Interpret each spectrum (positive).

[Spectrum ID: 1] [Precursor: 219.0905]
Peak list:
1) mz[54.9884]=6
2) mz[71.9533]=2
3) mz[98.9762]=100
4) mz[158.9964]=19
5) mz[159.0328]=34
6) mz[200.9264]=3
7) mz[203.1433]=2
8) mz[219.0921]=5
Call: Reads as metal adduct ion. It comes off at 1066 s.

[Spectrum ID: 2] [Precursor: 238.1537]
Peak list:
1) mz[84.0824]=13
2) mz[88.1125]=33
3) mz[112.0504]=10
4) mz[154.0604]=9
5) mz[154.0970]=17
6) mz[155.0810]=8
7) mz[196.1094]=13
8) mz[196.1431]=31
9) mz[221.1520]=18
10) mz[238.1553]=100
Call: Neutral losses: C2H2O to 196.1431. By mass alone: 154.0970 C7H12N3O+, 88.1125 C5H14N+. It comes off at 914 s.

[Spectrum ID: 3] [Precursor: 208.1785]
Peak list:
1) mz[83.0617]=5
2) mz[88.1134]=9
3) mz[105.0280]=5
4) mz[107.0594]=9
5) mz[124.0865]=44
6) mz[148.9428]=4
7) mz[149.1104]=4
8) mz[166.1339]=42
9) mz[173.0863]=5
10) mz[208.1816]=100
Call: By mass alone: 124.0865 C6H10N3+. It comes off at 1011 s.

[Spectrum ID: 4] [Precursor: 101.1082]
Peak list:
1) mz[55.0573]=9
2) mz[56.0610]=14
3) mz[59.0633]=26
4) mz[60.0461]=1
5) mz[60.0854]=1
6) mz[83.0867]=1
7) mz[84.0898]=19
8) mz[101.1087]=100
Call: Tentative composition C5H13N2+. May be an in-source fragment. It comes off at 1078 s.

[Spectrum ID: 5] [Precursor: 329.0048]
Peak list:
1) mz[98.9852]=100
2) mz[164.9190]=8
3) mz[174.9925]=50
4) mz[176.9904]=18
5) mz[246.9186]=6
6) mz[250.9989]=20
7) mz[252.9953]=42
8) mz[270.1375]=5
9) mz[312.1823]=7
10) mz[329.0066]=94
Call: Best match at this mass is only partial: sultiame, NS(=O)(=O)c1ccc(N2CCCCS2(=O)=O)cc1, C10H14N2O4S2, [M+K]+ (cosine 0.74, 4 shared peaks). It comes off at 1074 s.

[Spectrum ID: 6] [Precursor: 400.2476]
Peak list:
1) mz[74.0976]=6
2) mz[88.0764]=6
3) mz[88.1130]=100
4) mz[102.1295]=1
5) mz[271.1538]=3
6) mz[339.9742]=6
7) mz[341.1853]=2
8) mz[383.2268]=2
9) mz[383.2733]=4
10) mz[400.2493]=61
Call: Formula candidates: C17H39NO7P+ (score 0.20, explains 55%). By mass alone: 88.1130 C5H14N+, 88.0764 C4H10NO+. It comes off at 943 s.

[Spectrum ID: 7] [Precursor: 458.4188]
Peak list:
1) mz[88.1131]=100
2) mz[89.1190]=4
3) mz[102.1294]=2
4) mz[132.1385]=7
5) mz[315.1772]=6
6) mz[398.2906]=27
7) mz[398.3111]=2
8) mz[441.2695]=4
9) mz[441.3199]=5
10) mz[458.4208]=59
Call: Formula candidates: C27H56NO4+ (score 0.30, explains 39%). By mass alone: 132.1385 C7H18NO+, 88.1131 C5H14N+. It comes off at 1027 s.

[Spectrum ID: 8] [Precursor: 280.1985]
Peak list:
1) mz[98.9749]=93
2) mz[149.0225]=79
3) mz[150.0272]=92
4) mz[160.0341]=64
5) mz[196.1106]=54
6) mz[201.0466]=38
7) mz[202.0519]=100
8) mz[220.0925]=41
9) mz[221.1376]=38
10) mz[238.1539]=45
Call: No annotation. It comes off at 1076 s.

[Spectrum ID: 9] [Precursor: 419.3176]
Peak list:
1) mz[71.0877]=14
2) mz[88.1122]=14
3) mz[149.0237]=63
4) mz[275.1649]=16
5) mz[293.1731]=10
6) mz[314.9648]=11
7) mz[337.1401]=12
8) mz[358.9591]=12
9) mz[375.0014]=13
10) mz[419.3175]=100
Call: Ion formula C26H43O4+; adduct and structure open. It comes off at 957 s.

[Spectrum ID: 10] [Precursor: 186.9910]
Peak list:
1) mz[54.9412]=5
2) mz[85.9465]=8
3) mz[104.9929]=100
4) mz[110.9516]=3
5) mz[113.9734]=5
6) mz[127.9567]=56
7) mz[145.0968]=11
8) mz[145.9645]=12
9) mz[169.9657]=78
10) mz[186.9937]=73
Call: Reads as inorganic or metal-containing ion. A better scan would help confirm this. It comes off at 996 s.

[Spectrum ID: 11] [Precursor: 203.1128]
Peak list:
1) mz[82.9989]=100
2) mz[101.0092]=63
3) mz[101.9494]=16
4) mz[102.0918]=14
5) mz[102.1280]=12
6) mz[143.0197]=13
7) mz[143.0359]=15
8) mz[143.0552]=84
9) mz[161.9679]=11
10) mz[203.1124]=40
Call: By mass alone: 102.0918 C5H12NO+. It comes off at 1063 s.

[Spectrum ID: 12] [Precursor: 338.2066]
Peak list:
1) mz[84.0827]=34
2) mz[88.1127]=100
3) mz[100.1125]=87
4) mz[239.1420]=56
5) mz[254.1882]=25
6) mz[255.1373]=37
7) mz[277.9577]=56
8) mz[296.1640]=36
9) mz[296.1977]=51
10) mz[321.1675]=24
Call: By mass alone: 100.1125 C6H14N+, 88.1127 C5H14N+. It comes off at 926 s.

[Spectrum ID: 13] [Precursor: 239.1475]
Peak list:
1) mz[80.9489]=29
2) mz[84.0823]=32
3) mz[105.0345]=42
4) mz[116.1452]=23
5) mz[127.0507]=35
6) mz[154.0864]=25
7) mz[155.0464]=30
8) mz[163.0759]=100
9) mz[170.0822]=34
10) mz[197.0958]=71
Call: Not annotated. It comes off at 956 s.

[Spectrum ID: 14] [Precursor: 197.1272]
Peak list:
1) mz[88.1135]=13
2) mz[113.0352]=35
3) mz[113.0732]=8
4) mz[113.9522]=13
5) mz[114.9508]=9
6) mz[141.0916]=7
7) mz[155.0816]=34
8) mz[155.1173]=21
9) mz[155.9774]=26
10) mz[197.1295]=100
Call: Ion C10H17N2O2+, likely [M+H]+ of C10H16N2O2; structure open. It comes off at 1004 s.
Peak formulas, by exact mass: 113.0352 = C4H5N2O2+ (C6H12 lost); 141.0916 = C8H13O2+ (C2H4N2 lost); 155.0816 = C7H11N2O2+ (C3H6 lost); 155.1173 = C8H15N2O+ (C2H2O lost); 197.1295 = C10H17N2O2+ precursor

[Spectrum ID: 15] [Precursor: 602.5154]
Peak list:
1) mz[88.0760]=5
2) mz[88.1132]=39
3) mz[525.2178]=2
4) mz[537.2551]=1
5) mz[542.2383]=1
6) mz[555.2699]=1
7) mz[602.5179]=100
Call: Formula candidates: C38H68NO4+ (score 0.57, explains 66%). By mass alone: 88.1132 C5H14N+, 88.0760 C4H10NO+. It comes off at 960 s.

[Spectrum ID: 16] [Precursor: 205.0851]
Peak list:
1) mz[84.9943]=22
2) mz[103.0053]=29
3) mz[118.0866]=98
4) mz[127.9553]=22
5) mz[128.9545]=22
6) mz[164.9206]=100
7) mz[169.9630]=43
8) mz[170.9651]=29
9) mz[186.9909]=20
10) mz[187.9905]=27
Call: Tentative composition C12H13O3+. This spectrum alone may not be enough to confirm it. Some main peaks are unassigned, so the spectrum may be mixed. It comes off at 1071 s.

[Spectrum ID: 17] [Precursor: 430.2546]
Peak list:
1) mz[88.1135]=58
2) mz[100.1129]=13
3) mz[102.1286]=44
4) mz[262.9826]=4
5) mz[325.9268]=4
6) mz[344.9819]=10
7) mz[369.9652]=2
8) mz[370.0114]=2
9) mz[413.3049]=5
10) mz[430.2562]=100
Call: By mass alone: 102.1286 C6H16N+, 100.1129 C6H14N+. It comes off at 867 s.

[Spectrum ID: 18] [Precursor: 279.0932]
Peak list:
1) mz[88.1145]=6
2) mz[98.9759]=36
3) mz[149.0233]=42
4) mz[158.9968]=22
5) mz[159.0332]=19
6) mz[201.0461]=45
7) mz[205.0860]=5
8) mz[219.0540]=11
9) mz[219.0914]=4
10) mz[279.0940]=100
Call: [M+H]+ of C18H15OP: Triphenylphosphine oxide, O=P(c1ccccc1)(c1ccccc1)c1ccccc1, or an isomer much like it. It comes off at 1073 s.

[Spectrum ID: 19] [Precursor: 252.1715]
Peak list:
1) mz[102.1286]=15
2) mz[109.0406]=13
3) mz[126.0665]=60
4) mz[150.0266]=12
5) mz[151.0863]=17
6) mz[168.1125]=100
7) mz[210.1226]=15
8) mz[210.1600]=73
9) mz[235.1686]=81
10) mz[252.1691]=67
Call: Formula candidates: C13H22N3O2+ (score 0.42, explains 84%). Neutral losses: C2H2O to 210.1600. By mass alone: 102.1286 C6H16N+. It comes off at 893 s.

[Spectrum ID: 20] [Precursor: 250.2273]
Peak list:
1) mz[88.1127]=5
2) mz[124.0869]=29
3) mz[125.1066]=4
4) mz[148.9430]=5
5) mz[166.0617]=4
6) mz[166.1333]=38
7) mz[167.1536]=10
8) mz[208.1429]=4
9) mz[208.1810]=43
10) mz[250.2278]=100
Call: Ion C15H28N3+, likely [M+H]+ of C15H27N3; structure open. It comes off at 993 s.
Peak formulas, by exact mass: 88.1127 = C5H14N+; 124.0869 = C6H10N3+; 125.1066 = C7H13N2+; 166.1333 = C9H16N3+ (C6H12 lost); 167.1536 = C10H19N2+ (C5H9N lost); 208.1810 = C12H22N3+ (C3H6 lost); 250.2278 = C15H28N3+ precursor

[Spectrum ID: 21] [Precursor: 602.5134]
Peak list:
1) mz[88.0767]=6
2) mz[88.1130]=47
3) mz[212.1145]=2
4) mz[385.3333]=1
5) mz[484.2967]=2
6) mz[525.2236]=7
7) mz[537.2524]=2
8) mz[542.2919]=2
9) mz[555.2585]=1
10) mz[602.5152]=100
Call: Formula candidates: C38H68NO4+ (score 0.26, explains 40%). By mass alone: 88.1130 C5H14N+, 88.0767 C4H10NO+. It comes off at 1017 s.

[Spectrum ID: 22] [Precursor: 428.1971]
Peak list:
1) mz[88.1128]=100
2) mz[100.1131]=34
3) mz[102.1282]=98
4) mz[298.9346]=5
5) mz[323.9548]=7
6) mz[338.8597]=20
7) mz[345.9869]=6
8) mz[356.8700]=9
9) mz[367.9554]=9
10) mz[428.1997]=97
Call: Formula candidates: C26H26N3O3+ (score 0.24, explains 43%). By mass alone: 102.1282 C6H16N+, 100.1131 C6H14N+, 88.1128 C5H14N+. It comes off at 884 s.

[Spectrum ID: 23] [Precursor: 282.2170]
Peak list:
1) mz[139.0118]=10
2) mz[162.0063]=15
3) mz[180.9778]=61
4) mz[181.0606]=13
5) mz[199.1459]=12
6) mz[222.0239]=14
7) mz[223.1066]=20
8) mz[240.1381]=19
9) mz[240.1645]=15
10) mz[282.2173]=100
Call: Unknown. It comes off at 1080 s.

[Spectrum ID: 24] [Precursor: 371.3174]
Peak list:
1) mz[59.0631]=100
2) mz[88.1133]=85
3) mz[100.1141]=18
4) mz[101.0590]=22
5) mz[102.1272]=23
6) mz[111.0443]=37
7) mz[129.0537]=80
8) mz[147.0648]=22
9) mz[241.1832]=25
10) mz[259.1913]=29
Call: By mass alone: 102.1272 C6H16N+. It comes off at 988 s.

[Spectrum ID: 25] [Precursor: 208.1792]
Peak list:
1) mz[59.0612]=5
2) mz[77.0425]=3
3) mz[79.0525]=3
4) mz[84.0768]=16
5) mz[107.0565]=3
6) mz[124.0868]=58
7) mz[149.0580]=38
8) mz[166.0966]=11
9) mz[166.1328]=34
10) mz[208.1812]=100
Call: Neutral losses: C3H6 to 166.1328. By mass alone: 59.0612 C2H7N2+. It comes off at 1075 s.

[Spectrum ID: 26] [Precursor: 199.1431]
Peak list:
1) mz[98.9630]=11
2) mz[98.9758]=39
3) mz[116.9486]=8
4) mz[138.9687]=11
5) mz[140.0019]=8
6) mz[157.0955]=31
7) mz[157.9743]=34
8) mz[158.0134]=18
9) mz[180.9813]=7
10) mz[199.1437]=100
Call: Neutral losses: C3H6 to 157.0955. It comes off at 1079 s.

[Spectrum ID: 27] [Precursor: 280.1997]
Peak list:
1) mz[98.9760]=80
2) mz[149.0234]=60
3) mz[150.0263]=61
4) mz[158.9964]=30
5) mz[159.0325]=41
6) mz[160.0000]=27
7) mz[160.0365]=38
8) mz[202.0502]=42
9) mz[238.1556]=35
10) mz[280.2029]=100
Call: Not annotated. It comes off at 864 s.

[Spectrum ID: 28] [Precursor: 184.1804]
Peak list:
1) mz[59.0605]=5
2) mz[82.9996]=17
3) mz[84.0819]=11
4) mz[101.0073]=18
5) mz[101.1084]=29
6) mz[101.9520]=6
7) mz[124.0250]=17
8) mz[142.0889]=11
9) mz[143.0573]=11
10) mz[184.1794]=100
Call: By mass alone: 101.1084 C5H13N2+, 84.0819 C5H10N+, 59.0605 C2H7N2+. Commonly read as 84.0819 (lysine or pipecolate immonium), though other structures fit. It comes off at 1075 s.

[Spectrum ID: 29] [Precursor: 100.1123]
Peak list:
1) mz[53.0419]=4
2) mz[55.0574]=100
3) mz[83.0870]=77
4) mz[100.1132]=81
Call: Ion formula C6H14N+; adduct and structure open. It comes off at 1070 s.

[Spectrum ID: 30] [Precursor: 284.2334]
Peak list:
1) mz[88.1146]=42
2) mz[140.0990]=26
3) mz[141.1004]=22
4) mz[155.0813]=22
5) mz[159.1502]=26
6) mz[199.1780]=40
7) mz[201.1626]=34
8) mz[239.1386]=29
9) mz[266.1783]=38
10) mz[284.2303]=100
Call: By mass alone: 159.1502 C8H19N2O+. It comes off at 1076 s.

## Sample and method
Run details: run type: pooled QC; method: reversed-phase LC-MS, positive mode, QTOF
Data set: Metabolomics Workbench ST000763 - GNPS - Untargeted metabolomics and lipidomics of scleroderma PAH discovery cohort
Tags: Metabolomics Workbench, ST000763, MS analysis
